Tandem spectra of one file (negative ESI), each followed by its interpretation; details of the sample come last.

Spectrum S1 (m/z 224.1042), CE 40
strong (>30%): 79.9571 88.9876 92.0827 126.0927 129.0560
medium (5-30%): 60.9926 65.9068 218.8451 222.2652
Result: No confident formula. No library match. RT 6.9 min.

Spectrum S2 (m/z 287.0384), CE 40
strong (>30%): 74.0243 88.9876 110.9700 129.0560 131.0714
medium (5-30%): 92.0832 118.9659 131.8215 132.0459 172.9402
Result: Likely inorganic or metal-containing ion. RT 6.9 min.

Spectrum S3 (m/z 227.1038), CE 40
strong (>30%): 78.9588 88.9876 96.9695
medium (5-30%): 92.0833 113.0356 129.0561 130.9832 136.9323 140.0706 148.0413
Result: Composition C10H15N2O4-; not identified further. This ion alone may not settle the call. Some main peaks are unassigned, so the spectrum may be mixed. RT 6.9 min.

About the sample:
Organism: Canis lupus familiaris
MS platform: Thermo Q Exactive Orbitrap
Sample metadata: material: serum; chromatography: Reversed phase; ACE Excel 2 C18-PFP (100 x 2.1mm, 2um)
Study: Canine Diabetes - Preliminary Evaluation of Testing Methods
